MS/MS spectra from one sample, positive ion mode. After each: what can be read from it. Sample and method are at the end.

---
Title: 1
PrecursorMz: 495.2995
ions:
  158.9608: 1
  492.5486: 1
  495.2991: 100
The ion is C29H45NaO3P+. This ion alone may not settle the call. tR 554 s.

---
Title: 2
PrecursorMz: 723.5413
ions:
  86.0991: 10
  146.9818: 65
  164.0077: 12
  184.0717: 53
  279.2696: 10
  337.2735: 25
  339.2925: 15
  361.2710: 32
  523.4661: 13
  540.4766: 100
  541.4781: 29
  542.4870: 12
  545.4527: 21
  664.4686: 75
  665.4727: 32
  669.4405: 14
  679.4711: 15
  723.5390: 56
Ion C39H77N2NaO6P+, likely [M+Na]+ of C39H77N2O6P; structure open. Likely class: Sphingolipids. tR 558 s.
Annotated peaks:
  723.5390: C39H77N2NaO6P+ (precursor)
  664.4686: C36H68NNaO6P+ loss of C3H9N
  164.0077: C2H8NNaO4P+
  146.9818: C2H5NaO4P+

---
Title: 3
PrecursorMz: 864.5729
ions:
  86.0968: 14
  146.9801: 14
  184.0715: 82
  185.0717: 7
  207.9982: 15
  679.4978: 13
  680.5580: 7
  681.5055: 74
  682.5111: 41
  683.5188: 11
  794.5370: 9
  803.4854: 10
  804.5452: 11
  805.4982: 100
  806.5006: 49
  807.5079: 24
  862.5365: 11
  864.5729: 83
Tentatively the lipid PC 38:4;O2 (C46H84NO10P, [M+Na]+). tR 560 s.
Annotated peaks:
  864.5729: C46H84NNaO10P+ (precursor)
  807.5079: C43H77NaO10P+ loss of C3H7N
  805.4982: C43H75NaO10P+ loss of C3H9N
  804.5452: C44H80NNaO8P+ loss of C2H4O2
  207.9982: C3H8NNaO6P+
  146.9801: C3HNO6+•
  86.0968: C5H12N+

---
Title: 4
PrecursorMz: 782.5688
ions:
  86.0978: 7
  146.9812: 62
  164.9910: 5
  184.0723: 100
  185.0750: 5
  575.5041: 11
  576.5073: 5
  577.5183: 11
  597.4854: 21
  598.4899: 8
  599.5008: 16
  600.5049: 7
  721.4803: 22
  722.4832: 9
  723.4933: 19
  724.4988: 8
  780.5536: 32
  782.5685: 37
Best ion formula, uncertain: C42H82NNaO8P+. tR 566 s.
Annotated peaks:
  782.5685: C42H82NNaO8P+ (precursor)
  723.4933: C39H73NaO8P+ loss of C3H9N
  575.5041: C37H67O4+
  164.9910: C2H7NaO5P+
  146.9812: C2H5NaO4P+

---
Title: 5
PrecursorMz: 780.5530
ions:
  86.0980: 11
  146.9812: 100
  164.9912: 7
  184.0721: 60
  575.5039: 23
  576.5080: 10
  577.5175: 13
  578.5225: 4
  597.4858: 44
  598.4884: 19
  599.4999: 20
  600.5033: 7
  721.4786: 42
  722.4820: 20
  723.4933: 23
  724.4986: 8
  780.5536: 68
Ion C42H80NNaO8P+, likely [M+Na]+ of C42H80NO8P; structure open. tR 571 s.
Annotated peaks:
  780.5536: C42H80NNaO8P+ (precursor)
  723.4933: C39H73NaO8P+ loss of C3H7N
  721.4786: C39H71NaO8P+ loss of C3H9N
  575.5039: C37H67O4+
  164.9912: C2H7NaO5P+
  146.9812: C2H5NaO4P+

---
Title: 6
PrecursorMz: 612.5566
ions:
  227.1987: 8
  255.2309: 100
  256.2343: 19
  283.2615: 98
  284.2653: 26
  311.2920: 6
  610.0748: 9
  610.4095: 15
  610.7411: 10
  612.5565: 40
Formula candidates: C37H74NO5+, score 0.82. If C37H74NO5+: peaks explained: 311.2920 C20H39O2+, 283.2615 C18H35O2+, 255.2309 C16H31O2+, 227.1987 C14H27O2+. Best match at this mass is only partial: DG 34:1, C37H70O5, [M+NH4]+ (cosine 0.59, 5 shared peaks). tR 576 s.

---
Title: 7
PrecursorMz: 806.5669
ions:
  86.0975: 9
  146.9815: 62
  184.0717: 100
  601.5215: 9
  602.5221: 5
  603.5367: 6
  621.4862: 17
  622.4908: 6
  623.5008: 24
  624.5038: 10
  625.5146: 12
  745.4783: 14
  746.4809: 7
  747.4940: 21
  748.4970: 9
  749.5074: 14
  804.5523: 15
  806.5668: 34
Ion C46H81NO8P+, likely [M+H]+ of C46H80NO8P; structure open. Likely class: Glycerophospholipids. tR 577 s.
Annotated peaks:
  806.5668: C46H81NO8P+ (precursor)
  749.5074: C43H74O8P+ loss of C3H7N
  747.4940: C43H72O8P+ loss of C3H9N
  602.5221: C35H73NO4P+

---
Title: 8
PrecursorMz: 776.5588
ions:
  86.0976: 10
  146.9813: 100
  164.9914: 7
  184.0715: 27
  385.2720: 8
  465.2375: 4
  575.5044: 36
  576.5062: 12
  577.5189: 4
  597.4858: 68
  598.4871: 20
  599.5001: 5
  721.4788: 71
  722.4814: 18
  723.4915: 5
Best ion formula, uncertain: C45H79NO7P+. Much of the strong signal is not assigned to this ion. tR 578 s.

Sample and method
Source: Mus musculus
Instrument: impact
Preparation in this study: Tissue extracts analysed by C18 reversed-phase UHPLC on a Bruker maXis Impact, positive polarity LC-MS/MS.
Material: uterus
Method: C18 RP-UHPLC positive maXis Impact
Treatment: GBS colonization
Keywords: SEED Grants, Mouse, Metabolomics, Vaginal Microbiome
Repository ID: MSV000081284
